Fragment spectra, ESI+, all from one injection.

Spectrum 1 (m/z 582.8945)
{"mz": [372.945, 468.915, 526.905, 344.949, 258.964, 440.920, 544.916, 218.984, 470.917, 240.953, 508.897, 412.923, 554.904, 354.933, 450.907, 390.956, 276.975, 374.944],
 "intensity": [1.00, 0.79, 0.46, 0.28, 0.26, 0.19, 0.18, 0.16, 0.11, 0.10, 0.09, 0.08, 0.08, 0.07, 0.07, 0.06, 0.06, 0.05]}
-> Likely inorganic or metal-containing ion. Eluted at 35 s.

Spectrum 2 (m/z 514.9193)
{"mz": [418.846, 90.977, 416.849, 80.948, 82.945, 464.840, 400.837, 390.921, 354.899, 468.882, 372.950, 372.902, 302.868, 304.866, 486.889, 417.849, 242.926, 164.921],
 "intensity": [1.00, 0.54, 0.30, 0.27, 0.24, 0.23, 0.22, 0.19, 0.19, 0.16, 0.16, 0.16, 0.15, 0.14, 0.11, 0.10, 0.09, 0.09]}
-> Likely inorganic or metal-containing ion. Eluted at 36 s.

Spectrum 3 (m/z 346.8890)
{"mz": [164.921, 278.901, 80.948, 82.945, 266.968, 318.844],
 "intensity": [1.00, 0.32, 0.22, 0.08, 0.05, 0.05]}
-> Likely inorganic or metal-containing ion. Eluted at 38 s.

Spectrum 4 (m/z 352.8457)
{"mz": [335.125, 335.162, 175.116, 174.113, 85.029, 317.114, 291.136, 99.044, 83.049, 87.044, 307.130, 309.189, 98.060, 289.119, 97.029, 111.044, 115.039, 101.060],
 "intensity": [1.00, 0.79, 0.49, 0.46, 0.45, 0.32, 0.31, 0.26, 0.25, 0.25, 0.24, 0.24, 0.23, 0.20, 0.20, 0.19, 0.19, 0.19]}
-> Likely inorganic or metal-containing ion. This scan alone may not settle the call. Eluted at 39 s.

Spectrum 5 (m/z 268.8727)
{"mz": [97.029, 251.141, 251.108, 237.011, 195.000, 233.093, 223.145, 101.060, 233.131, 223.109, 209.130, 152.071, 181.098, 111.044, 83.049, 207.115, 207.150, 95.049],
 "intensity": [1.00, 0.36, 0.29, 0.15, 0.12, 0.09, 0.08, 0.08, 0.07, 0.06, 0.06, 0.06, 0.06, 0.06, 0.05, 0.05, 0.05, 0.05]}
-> Likely inorganic or metal-containing ion. This scan alone may not settle the call. Eluted at 39 s.

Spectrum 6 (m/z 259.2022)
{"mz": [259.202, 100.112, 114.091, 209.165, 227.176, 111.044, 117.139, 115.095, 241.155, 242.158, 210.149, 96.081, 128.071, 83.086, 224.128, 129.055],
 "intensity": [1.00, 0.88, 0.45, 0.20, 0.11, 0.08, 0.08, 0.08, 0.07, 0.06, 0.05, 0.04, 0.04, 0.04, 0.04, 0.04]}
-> Tentatively 7-(6-aminohexylamino)-7-oxoheptanoic acid, NCCCCCCNC(=O)CCCCCC(=O)O or a related isomer (C13H26N2O3, [M+H]+). Likely class: Fatty Acyls. Eluted at 44 s.
Assigned peaks: 83.086 C6H11+ (C7H16N2O3 lost) | 96.081 C6H10N+ (C7H17NO3 lost) | 100.112 C6H14N+ (C7H13NO3 lost) | 111.044 C6H7O2+ (C7H20N2O lost) | 114.091 C6H12NO+ (C7H15NO2 lost) | 117.139 C6H17N2+ (C7H10O3 lost) | 128.071 C6H10NO2+ (C7H17NO lost) | 129.055 C6H9O3+ (C7H18N2 lost) | 209.165 C12H21N2O+ (CH6O2 lost) | 210.149 C12H20NO2+ (CH7NO lost) | 227.176 C12H23N2O2+ (CH4O lost) | 259.202 C13H27N2O3+ precursor

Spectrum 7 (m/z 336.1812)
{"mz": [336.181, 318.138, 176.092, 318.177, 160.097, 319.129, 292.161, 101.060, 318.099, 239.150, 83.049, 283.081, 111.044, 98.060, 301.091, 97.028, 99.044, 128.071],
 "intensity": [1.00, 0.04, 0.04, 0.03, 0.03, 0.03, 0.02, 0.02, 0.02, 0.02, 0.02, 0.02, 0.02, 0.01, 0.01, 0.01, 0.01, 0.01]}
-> Ion C18H26NO5+, likely [M+H]+ of C18H25NO5; structure open. This scan alone may not settle the call. Eluted at 46 s.
Assigned peaks: 83.049 C5H7O+ | 97.028 C5H5O2+ | 98.060 C5H8NO+ | 99.044 C5H7O2+ | 101.060 C5H9O2+ | 111.044 C6H7O2+ | 128.071 C6H10NO2+ | 160.097 C7H14NO3+ (C11H12O2 lost) | 176.092 C7H14NO4+ (C11H12O lost) | 336.181 C18H26NO5+ precursor

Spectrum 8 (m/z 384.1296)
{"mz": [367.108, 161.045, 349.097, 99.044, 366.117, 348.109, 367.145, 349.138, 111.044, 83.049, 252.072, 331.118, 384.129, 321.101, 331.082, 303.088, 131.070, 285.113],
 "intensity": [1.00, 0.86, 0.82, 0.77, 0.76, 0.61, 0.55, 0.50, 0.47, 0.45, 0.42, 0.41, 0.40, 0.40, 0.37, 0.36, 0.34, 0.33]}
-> Tentative composition C17H22NO9+. Another ion of the same compound would help confirm this. Eluted at 122 s.

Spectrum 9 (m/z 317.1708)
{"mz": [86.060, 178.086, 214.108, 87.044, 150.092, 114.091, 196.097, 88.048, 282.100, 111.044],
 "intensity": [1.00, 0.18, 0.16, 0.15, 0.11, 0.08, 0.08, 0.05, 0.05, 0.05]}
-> Tentatively 4-{5-[(3-carboxypropyl)carbamoyl]pentanamido}butanoic acid, O=C(O)CCCNC(=O)CCCCC(=O)NCCCC(=O)O or a related isomer (C14H24N2O6, [M+H]+). Likely class: Carboxylic acids and derivatives. Eluted at 165 s.
Chance of each structure for C14H24N2O6 [M+H]+: 4-{5-[(3-carboxypropyl)carbamoyl]pentanamido}butanoic acid, O=C(O)CCCNC(=O)CCCCC(=O)NCCCC(=O)O: 0.16 | something else: 0.84
Assigned peaks: 86.060 C4H8NO+ | 87.044 C4H7O2+ | 111.044 C6H7O2+ | 114.091 C6H12NO+ | 150.092 C9H12NO+ (C5H13NO5 lost) | 196.097 C10H14NO3+ (C4H11NO3 lost) | 214.108 C10H16NO4+ (C4H9NO2 lost)

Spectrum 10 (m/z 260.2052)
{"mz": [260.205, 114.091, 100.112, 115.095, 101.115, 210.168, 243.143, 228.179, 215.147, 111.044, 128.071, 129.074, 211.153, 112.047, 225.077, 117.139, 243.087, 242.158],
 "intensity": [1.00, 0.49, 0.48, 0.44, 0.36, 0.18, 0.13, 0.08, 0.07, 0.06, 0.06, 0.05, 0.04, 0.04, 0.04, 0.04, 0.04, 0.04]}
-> Ion formula C13H27N2O3+; adduct and structure open. The selected precursor is its M+1 isotope peak. Eluted at 186 s.

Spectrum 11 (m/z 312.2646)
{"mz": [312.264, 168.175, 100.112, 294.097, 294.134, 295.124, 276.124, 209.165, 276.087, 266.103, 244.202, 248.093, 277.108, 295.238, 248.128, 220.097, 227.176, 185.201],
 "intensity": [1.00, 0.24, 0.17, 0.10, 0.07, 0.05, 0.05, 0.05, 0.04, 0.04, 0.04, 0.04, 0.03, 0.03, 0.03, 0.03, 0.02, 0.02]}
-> Ion formula C17H34N3O2+; adduct and structure open. This scan alone may not settle the call. Eluted at 195 s.
Assigned peaks: 100.112 C6H14N+ | 168.175 C11H22N+ (C6H12N2O2 lost) | 185.201 C11H25N2+ (C6H9NO2 lost) | 209.165 C12H21N2O+ (C5H13NO lost) | 227.176 C12H23N2O2+ (C5H11N lost) | 244.202 C12H26N3O2+ (C5H8 lost) | 295.238 C17H31N2O2+ (NH3 lost) | 312.264 C17H34N3O2+ precursor

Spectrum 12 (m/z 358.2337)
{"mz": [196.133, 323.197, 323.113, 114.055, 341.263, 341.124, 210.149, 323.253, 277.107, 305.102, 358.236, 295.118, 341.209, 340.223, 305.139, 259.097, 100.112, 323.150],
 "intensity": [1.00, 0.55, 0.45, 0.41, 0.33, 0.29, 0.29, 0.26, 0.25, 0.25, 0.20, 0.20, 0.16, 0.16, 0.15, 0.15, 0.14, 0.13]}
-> Ion C17H32N3O5+, likely [M+H]+ of C17H31N3O5; structure open. Eluted at 219 s.
Assigned peaks: 100.112 C6H14N+ | 114.055 C5H8NO2+ | 196.133 C11H18NO2+ (C6H14N2O3 lost) | 210.149 C12H20NO2+ (C5H12N2O3 lost) | 323.197 C17H27N2O4+ (H2O + NH3 lost) | 340.223 C17H30N3O4+ (H2O lost) | 358.236 C17H32N3O5+ precursor

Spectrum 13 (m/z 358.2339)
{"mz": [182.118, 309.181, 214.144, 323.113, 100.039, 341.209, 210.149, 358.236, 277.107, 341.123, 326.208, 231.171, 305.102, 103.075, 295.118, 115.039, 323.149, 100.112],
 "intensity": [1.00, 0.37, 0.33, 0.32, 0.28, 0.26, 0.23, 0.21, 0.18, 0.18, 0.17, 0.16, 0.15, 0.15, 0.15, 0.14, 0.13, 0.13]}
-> Ion C17H32N3O5+, likely [M+H]+ of C17H31N3O5; structure open. This scan alone may not settle the call. Eluted at 242 s.
Assigned peaks: 100.039 C4H6NO2+ | 100.112 C6H14N+ | 103.075 C5H11O2+ | 115.039 C5H7O3+ | 182.118 C10H16NO2+ (C7H16N2O3 lost) | 210.149 C12H20NO2+ (C5H12N2O3 lost) | 214.144 C11H20NO3+ (C6H12N2O2 lost) | 231.171 C11H23N2O3+ (C6H9NO2 lost) | 309.181 C16H25N2O4+ (CH7NO lost) | 326.208 C16H28N3O4+ (CH4O lost) | 358.236 C17H32N3O5+ precursor

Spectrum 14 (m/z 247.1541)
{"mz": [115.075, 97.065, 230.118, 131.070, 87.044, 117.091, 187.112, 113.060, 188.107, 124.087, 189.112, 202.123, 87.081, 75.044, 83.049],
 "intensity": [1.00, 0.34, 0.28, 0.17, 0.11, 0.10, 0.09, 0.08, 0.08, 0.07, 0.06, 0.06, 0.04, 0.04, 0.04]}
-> Ion C12H23O5+, likely [M+H]+ of C12H22O5; structure open. Eluted at 265 s.
Assigned peaks: 75.044 C3H7O2+ (C9H16O3 lost) | 83.049 C5H7O+ (C7H16O4 lost) | 87.044 C4H7O2+ (C8H16O3 lost) | 87.081 C5H11O+ (C7H12O4 lost) | 97.065 C6H9O+ (C6H14O4 lost) | 113.060 C6H9O2+ (C6H14O3 lost) | 115.075 C6H11O2+ (C6H12O3 lost) | 117.091 C6H13O2+ (C6H10O3 lost) | 131.070 C6H11O3+ (C6H12O2 lost) | 189.112 C9H17O4+ (C3H6O lost)

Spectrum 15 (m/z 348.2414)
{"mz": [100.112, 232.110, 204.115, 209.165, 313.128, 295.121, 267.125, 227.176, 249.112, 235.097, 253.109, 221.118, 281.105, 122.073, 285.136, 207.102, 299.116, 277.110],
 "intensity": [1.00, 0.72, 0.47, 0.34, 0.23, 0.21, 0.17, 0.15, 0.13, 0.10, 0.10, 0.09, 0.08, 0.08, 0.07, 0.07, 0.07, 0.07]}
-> Low-mass fragments fit 100.112 C6H14N+. Eluted at 274 s.

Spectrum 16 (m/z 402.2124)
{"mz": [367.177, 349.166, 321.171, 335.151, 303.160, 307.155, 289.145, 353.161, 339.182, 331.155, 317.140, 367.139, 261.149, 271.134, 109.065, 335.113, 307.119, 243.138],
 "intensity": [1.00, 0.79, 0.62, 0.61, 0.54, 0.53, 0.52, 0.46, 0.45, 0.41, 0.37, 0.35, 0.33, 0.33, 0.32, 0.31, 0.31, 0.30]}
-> Ion C19H32NO8+, likely [M+NH4]+ of C19H28O8; structure open. Eluted at 399 s.
Assigned peaks: 109.065 C7H9O+ | 243.138 C16H19O2+ (C3H13NO6 lost) | 261.149 C16H21O3+ (C3H11NO5 lost) | 271.134 C17H19O3+ (C2H13NO5 lost) | 303.160 C18H23O4+ (CH9NO4 lost) | 307.155 C17H23O5+ (C2H9NO3 lost) | 331.155 C19H23O5+ (H9NO3 lost) | 349.166 C19H25O6+ (2 H2O + NH3 lost) | 353.161 C18H25O7+ (CH7NO lost)

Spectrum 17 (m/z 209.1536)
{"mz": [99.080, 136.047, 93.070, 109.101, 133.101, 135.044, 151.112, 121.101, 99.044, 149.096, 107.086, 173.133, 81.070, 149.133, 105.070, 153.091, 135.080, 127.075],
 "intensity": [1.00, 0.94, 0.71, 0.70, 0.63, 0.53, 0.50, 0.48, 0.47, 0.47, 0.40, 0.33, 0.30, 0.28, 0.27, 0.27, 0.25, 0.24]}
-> Ion C13H21O2+, likely [M+H]+ of C13H20O2; structure open. Eluted at 405 s.
Assigned peaks: 81.070 C6H9+ (C7H12O2 lost) | 93.070 C7H9+ (C6H12O2 lost) | 99.044 C5H7O2+ (C8H14 lost) | 99.080 C6H11O+ (C7H10O lost) | 105.070 C8H9+ (C5H12O2 lost) | 107.086 C8H11+ (C5H10O2 lost) | 109.101 C8H13+ (C5H8O2 lost) | 121.101 C9H13+ (C4H8O2 lost) | 127.075 C7H11O2+ (C6H10 lost) | 133.101 C10H13+ (C3H8O2 lost) | 135.080 C9H11O+ (C4H10O lost) | 149.096 C10H13O+ (C3H8O lost) | 149.133 C11H17+ (C2H4O2 lost) | 151.112 C10H15O+ (C3H6O lost) | 153.091 C9H13O2+ (C4H8 lost) | 173.133 C13H17+ (2 H2O lost)

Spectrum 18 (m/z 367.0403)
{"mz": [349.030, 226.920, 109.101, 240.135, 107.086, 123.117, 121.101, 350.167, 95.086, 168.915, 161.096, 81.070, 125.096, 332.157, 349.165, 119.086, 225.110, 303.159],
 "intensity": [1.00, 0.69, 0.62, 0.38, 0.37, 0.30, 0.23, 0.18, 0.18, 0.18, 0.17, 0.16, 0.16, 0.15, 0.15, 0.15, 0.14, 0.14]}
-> Mass differences fit H2O to 349.030. Low-mass fragments fit 125.096 C8H13O+, 123.117 C9H15+, 121.101 C9H13+, 119.086 C9H11+, 109.101 C8H13+, 107.086 C8H11+, 95.086 C7H11+, 81.070 C6H9+. Candidate ion formulas, none certain: C14H16BrN4O3+, score 0.27. Eluted at 417 s.

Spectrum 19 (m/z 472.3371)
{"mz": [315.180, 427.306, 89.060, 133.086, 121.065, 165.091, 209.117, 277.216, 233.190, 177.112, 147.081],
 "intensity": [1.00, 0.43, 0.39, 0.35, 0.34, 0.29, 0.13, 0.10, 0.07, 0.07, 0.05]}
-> Low-mass fragments fit 165.091 C10H13O2+, 133.086 C6H13O3+, 121.065 C8H9O+, 89.060 C4H9O2+. Often a marker: 133.086 (polyethylene glycol unit), 89.060 (polyethylene glycol unit); isomers are possible. Eluted at 630 s.

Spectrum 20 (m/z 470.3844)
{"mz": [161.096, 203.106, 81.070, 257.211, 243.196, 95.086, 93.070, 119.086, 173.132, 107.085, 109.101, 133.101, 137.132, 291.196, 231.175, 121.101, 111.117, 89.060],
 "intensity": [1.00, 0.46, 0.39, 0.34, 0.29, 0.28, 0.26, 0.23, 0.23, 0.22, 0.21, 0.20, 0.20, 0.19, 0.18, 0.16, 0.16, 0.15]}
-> Tentative composition C27H52NO5+. This scan alone may not settle the call. Eluted at 674 s.
Assigned peaks: 81.070 C6H9+ | 93.070 C7H9+ | 95.086 C7H11+ | 107.085 C8H11+ | 109.101 C8H13+ | 111.117 C8H15+ | 119.086 C9H11+ | 121.101 C9H13+ | 133.101 C10H13+ | 137.132 C10H17+ | 161.096 C11H13O+ | 173.132 C13H17+ | 203.106 C13H15O2+ | 231.175 C16H23O+ | 243.196 C14H27O3+ | 257.211 C15H29O3+

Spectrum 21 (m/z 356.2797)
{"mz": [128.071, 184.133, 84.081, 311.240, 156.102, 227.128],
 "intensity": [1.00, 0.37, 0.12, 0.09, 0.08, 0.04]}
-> Ion C20H38NO4+, likely [M+H]+ of C20H37NO4; structure open. Eluted at 675 s.
Assigned peaks: 84.081 C5H10N+ | 128.071 C6H10NO2+ | 156.102 C8H14NO2+ | 184.133 C10H18NO2+ (C10H20O2 lost) | 227.128 C12H19O4+ (C8H19N lost)

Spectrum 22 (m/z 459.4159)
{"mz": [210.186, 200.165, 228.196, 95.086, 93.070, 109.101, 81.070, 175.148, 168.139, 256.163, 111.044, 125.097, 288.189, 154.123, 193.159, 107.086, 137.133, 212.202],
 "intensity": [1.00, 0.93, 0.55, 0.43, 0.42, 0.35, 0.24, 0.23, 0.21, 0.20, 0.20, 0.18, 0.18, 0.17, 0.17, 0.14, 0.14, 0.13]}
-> Low-mass fragments fit 168.139 C10H18NO+, 154.123 C9H16NO+, 137.133 C10H17+, 125.097 C8H13O+, 111.044 C6H7O2+, 109.101 C8H13+, 107.086 C8H11+, 95.086 C7H11+, 93.070 C7H9+, 81.070 C6H9+. Candidate ion formulas, none certain: C26H55N2O4+, score 0.22. Eluted at 677 s.

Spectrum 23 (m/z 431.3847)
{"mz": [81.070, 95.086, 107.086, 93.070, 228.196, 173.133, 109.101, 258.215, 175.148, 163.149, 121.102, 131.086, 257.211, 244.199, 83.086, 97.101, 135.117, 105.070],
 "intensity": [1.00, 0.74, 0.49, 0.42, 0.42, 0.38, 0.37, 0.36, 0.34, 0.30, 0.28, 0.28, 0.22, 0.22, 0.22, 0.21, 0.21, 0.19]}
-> Tentative composition C24H51N2O4+. Another ion of the same compound would help confirm this. Eluted at 683 s.
Assigned peaks: 81.070 C6H9+ | 83.086 C6H11+ | 93.070 C7H9+ | 95.086 C7H11+ | 97.101 C7H13+ | 105.070 C8H9+ | 107.086 C8H11+ | 109.101 C8H13+ | 121.102 C9H13+ | 131.086 C10H11+ | 135.117 C10H15+ | 163.149 C12H19+ | 173.133 C13H17+ | 175.148 C13H19+ | 228.196 C13H26NO2+ | 257.211 C15H29O3+ (C9H22N2O lost)

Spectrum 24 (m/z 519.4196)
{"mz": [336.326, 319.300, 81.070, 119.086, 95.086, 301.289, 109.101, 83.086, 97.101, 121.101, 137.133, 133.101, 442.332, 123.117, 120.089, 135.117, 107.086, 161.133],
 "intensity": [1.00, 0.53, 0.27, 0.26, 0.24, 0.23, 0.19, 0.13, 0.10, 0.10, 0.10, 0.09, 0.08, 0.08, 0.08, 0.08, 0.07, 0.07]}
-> Tentative composition C28H59N2O4S+. Eluted at 687 s.
Assigned peaks: 81.070 C6H9+ | 83.086 C6H11+ | 95.086 C7H11+ | 97.101 C7H13+ | 107.086 C8H11+ | 109.101 C8H13+ | 119.086 C9H11+ | 121.101 C9H13+ | 123.117 C9H15+ | 133.101 C10H13+ | 135.117 C10H15+ | 137.133 C10H17+ | 161.133 C12H17+ | 336.326 C22H42NO+ (C6H17NO3S lost)

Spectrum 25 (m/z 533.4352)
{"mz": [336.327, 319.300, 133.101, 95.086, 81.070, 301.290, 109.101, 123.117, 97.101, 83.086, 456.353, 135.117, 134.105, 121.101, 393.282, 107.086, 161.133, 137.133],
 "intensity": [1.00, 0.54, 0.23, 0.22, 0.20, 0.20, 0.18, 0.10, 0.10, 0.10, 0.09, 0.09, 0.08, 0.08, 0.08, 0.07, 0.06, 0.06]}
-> Low-mass fragments fit 161.133 C12H17+, 137.133 C10H17+, 135.117 C10H15+, 133.101 C10H13+, 123.117 C9H15+, 121.101 C9H13+, 109.101 C8H13+, 107.086 C8H11+, 97.101 C7H13+, 95.086 C7H11+, 83.086 C6H11+, 81.070 C6H9+. Eluted at 696 s.

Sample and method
Source given for the study: environmental samples
Acquired on: Q Exactive
Study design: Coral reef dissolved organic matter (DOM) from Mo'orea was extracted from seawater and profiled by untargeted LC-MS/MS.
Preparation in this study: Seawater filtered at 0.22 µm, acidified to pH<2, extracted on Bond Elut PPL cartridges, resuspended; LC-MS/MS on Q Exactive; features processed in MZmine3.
Material: seawater DOM (PPL extract)
Method: Q Exactive LC-MS/MS, PPL extract
Setting: coral reef, Mo'orea
Study: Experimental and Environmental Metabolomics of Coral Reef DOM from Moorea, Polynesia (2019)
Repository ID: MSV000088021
